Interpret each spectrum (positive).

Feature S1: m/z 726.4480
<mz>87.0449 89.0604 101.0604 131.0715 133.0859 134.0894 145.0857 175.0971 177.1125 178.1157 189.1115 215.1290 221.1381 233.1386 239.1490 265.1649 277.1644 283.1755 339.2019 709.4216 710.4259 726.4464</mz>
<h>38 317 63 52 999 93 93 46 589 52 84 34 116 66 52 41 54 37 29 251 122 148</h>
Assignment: Ion C31H68NO17+, likely [M+NH4]+ of C31H64O17; structure open. Estimated probability 0.80. It comes off at 3.9 min.
Peaks:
  89.0604 C4H9O2+
  101.0604 C5H9O2+
  145.0857 C7H13O3+
  175.0971 C8H15O4+
  189.1115 C9H17O4+
  233.1386 C11H21O5+
  239.1490 C10H23O6+
  265.1649 C12H25O6+
  277.1644 C13H25O6+
  709.4216 C31H65O17+
  726.4464 C31H68NO17+ precursor
Candidates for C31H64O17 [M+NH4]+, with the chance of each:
  OCCOCCOCCOCCOCCOCCOCCOCC(O)COCCOCCOCCOCCOCCOCCOCCO (in silico): 0.10
  other: 0.90

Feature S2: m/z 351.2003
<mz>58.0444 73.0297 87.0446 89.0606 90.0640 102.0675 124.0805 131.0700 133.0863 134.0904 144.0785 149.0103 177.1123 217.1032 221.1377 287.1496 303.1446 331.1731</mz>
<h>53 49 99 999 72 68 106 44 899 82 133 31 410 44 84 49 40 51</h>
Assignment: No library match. Formula: undetermined. Low-mass fragments fit 87.0446 C4H7O2+. It comes off at 4.0 min.

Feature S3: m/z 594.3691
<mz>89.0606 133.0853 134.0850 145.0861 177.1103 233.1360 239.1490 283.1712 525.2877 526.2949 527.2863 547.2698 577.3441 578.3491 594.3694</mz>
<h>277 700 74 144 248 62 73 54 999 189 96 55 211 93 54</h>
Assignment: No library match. Formula: undetermined. Losses from the precursor: NH3 to 577.3441. Low-mass fragments fit 145.0861 C7H13O3+. It comes off at 3.7 min.

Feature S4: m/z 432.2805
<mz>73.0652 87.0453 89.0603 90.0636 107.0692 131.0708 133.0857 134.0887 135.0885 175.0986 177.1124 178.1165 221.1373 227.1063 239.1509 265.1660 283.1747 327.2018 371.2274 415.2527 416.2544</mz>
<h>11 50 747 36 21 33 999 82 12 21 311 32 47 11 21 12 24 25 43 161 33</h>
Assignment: [M+NH4]+ of C18H38O10, probably Nonaethylene glycol, OCCOCCOCCOCCOCCOCCOCCOCCOCCO. Estimated probability 0.88. It comes off at 3.5 min.
Peaks:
  89.0603 C4H9O2+
  371.2274 C16H35O9+
  415.2527 C18H39O10+
Candidates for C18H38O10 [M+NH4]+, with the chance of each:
  Nonaethylene glycol, OCCOCCOCCOCCOCCOCCOCCOCCOCCO: 0.88
  other: 0.12

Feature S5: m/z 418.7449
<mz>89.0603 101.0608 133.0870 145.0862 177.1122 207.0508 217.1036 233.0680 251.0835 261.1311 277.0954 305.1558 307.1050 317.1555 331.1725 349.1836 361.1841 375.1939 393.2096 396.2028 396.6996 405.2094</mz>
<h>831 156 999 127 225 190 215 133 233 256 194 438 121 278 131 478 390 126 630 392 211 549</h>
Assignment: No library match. Formula: undetermined. Low-mass fragments fit 145.0862 C7H13O3+, 89.0603 C4H9O2+. It comes off at 4.1 min.

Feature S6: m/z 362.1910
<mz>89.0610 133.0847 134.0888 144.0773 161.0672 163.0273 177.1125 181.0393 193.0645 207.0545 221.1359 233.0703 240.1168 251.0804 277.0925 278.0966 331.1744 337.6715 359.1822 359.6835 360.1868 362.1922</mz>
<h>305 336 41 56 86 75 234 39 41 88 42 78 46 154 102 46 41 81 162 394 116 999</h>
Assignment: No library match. Formula: undetermined. Low-mass fragments fit 144.0773 C5H10N3O2+. It comes off at 4.0 min.

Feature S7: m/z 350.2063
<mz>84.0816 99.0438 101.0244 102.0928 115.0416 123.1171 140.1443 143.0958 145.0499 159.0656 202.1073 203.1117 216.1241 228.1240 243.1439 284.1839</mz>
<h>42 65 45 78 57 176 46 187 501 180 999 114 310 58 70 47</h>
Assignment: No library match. Formula: undetermined. Low-mass fragments fit 159.0656 C7H11O4+, 145.0499 C6H9O4+, 123.1171 C9H15+, 99.0438 C5H7O2+. It comes off at 3.7 min.

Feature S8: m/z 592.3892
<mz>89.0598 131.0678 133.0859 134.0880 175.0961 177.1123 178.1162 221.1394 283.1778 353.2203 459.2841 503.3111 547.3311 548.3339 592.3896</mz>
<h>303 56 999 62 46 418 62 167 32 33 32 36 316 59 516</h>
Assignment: Ion C26H58NO13+, likely [M+NH4]+ of C26H54O13; structure open. Class: Organooxygen compounds. Estimated probability 0.76. It comes off at 3.8 min.
Peaks:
  89.0598 C4H9O2+
  175.0961 C8H15O4+
  547.3311 C24H51O13+
  592.3896 C26H58NO13+ precursor
Candidates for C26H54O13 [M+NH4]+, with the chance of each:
  CCOCCOCCOCCOCCOCCOCCOCCOCCOCCOCCOCCOCCO: 0.43
  OCCOCCOCCOCCOCCOCCCCOCCOCCOCCOCCOCCOCCO: 0.05
  other: 0.52

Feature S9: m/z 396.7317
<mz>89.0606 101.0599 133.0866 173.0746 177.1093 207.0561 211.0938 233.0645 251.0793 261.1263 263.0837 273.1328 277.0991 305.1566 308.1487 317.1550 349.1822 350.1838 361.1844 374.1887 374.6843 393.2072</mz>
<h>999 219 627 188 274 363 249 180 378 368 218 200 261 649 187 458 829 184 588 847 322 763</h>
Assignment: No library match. Formula: undetermined. Low-mass fragments fit 101.0599 C5H9O2+. It comes off at 4.0 min.

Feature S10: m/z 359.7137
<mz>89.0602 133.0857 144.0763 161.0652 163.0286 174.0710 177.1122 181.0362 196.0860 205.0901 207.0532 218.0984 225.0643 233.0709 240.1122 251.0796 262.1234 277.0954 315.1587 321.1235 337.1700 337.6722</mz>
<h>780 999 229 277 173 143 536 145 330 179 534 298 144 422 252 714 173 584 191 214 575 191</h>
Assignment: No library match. Formula: undetermined. Low-mass fragments fit 144.0763 C5H10N3O2+, 89.0602 C4H9O2+. It comes off at 4.0 min.

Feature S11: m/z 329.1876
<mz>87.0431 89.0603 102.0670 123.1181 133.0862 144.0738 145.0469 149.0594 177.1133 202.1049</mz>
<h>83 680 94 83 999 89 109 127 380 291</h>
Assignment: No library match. Formula: undetermined. Low-mass fragments fit 89.0603 C4H9O2+. It comes off at 4.0 min.

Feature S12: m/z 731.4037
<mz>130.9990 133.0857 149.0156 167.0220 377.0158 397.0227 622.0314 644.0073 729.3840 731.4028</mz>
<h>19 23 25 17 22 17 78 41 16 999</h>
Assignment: Ion formula probably C31H64NaO17+. Another ion of the same compound would help confirm this. It comes off at 4.0 min.

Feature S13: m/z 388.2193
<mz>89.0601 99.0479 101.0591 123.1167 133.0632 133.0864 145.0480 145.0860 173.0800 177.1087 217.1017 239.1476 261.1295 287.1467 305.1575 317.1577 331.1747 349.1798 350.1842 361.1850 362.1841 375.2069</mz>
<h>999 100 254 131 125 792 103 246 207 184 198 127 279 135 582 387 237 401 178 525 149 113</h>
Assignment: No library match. Formula: undetermined. Low-mass fragments fit 145.0860 C7H13O3+, 123.1167 C9H15+, 89.0601 C4H9O2+. It comes off at 4.0 min.

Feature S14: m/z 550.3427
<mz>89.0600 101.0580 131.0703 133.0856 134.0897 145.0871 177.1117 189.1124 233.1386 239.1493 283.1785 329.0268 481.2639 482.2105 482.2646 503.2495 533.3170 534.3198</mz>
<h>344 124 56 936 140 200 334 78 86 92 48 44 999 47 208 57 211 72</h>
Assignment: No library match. Formula: undetermined. Losses from the precursor: NH3 to 533.3170. Low-mass fragments fit 131.0703 C6H11O3+, 89.0600 C4H9O2+. It comes off at 3.6 min.

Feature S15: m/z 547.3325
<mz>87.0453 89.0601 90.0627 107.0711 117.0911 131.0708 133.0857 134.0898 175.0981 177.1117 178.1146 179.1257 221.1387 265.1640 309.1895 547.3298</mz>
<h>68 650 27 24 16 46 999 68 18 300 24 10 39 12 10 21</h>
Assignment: [M+H]+ of C24H50O13; best candidate, uncertain: dodecaethylene glycol, OCCOCCOCCOCCOCCOCCOCCOCCOCCOCCOCCOCCO. Class: Organooxygen compounds. Estimated probability 0.70. It comes off at 3.8 min.
Peaks:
  89.0601 C4H9O2+
  131.0708 C6H11O3+
  547.3298 C24H51O13+ precursor
Candidates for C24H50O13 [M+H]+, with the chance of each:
  dodecaethylene glycol, OCCOCCOCCOCCOCCOCCOCCOCCOCCOCCOCCOCCO: 0.70
  other: 0.30

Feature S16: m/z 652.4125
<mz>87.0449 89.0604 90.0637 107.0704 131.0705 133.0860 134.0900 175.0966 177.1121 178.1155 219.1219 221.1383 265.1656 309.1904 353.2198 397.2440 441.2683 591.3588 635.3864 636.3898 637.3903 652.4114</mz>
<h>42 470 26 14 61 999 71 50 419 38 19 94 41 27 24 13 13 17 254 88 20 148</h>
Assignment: [M+NH4]+ of C28H58O15, probably HO-PEG14-OH, OCCOCCOCCOCCOCCOCCOCCOCCOCCOCCOCCOCCOCCOCCO. Class: Organooxygen compounds. Estimated probability 0.86. It comes off at 4.0 min.
Peaks:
  87.0449 C4H7O2+
  89.0604 C4H9O2+
  131.0705 C6H11O3+
  175.0966 C8H15O4+
  265.1656 C12H25O6+
  635.3864 C28H59O15+
  652.4114 C28H62NO15+ precursor
Candidates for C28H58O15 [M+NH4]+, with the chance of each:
  HO-PEG14-OH, OCCOCCOCCOCCOCCOCCOCCOCCOCCOCCOCCOCCOCCOCCO: 0.86
  other: 0.14

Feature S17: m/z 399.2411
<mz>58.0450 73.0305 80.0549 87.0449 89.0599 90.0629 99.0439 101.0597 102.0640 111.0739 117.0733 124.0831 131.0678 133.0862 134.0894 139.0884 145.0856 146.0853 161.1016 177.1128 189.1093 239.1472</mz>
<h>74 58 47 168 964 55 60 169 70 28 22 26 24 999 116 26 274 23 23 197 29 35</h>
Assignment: Ion formula probably C18H39O7S+. This spectrum alone may not be enough to confirm it. Estimated probability 0.69. It comes off at 4.1 min.
Peaks:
  87.0449 C4H7O2+
  89.0599 C4H9O2+
  99.0439 C5H7O2+
  101.0597 C5H9O2+
  145.0856 C7H13O3+
Candidates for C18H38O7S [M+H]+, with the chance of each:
  2-[2-(2-dodecoxyethoxy)ethoxy]ethyl hydrogen sulfate, CCCCCCCCCCCCOCCOCCOCCOS(=O)(=O)O: 0.30
  other: 0.70

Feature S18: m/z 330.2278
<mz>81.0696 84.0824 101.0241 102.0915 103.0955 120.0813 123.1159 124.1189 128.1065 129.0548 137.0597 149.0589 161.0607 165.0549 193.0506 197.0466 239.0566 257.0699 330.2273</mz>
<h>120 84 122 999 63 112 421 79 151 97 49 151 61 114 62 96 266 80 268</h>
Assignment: Ion formula probably C17H32NO5+. A better scan would help confirm this. Estimated probability 0.77. It comes off at 3.5 min.
Peaks:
  81.0696 C6H9+
  101.0241 C4H5O3+
  102.0915 C5H12NO+
  120.0813 C8H10N+
  128.1065 C7H14NO+
  129.0548 C6H9O3+
  137.0597 C8H9O2+
  149.0589 C9H9O2+
  161.0607 C10H9O2+
  165.0549 C9H9O3+
  330.2273 C17H32NO5+ precursor

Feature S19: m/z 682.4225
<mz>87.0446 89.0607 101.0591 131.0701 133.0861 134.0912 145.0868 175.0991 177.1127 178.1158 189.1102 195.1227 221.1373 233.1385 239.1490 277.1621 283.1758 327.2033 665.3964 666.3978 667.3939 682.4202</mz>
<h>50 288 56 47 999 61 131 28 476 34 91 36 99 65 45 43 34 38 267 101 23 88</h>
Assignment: Ion C29H64NO16+, likely [M+NH4]+ of C29H60O16; structure open. Estimated probability 0.80. It comes off at 3.9 min.
Peaks:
  87.0446 C4H7O2+
  89.0607 C4H9O2+
  101.0591 C5H9O2+
  131.0701 C6H11O3+
  145.0868 C7H13O3+
  233.1385 C11H21O5+
  239.1490 C10H23O6+
  665.3964 C29H61O16+
  682.4202 C29H64NO16+ precursor
Candidates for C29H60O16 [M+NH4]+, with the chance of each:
  OCCOCCOCCOCCOCCOCCOCCOCC(O)COCCOCCOCCOCCOCCOCCO (in silico): 0.12
  COC(O)COCCOCCOCCOCCOCCOCCOCCOCCOCCOCCOCCOCCOCCO: 0.05
  OCCOCCOCCOCCOCCOCCOCC(O)CC(O)COCCOCCOCCOCCOCCOCCO (in silico): 0.04
  other: 0.79

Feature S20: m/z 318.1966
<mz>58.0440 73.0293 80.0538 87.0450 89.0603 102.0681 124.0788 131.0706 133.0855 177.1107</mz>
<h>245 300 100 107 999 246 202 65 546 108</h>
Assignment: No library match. Formula: undetermined. Low-mass fragments fit 89.0603 C4H9O2+. It comes off at 4.0 min.

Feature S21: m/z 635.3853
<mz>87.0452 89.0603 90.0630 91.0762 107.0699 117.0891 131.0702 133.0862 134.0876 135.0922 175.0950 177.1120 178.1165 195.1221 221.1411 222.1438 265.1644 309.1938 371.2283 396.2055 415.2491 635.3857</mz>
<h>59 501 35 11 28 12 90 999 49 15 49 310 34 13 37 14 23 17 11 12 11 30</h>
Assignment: [M+H]+ of C28H58O15, probably HO-PEG14-OH, OCCOCCOCCOCCOCCOCCOCCOCCOCCOCCOCCOCCOCCOCCO. Class: Organooxygen compounds. Estimated probability 0.81. It comes off at 4.0 min.
Peaks:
  89.0603 C4H9O2+
  131.0702 C6H11O3+
  635.3857 C28H59O15+ precursor
Candidates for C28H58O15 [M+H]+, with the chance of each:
  HO-PEG14-OH, OCCOCCOCCOCCOCCOCCOCCOCCOCCOCCOCCOCCOCCOCCO: 0.81
  other: 0.19

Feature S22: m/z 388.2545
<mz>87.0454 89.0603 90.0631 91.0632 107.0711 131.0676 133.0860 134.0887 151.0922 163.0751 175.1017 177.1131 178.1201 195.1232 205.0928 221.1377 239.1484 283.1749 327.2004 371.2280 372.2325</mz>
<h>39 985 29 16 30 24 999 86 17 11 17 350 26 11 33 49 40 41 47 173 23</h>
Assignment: [M+NH4]+ of C16H34O9, probably Octaethylene glycol, OCCOCCOCCOCCOCCOCCOCCOCCO. Estimated probability 0.89. It comes off at 3.3 min.
Peaks:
  89.0603 C4H9O2+
  283.1749 C12H27O7+
  327.2004 C14H31O8+
  371.2280 C16H35O9+
Candidates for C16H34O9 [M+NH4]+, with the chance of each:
  Octaethylene glycol, OCCOCCOCCOCCOCCOCCOCCOCCO: 0.89
  other: 0.11

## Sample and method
Source given for the study: food metagenome
Instrument: maXis
Preparation in this study: Standard ethanol extraction of liquid foods; C18 reversed-phase UHPLC on a Bruker maXis Impact, positive polarity data-dependent MS/MS.
Method: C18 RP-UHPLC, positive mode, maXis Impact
Extract: ethanol
Project: GFOP - Food - Plate8 normalLQ
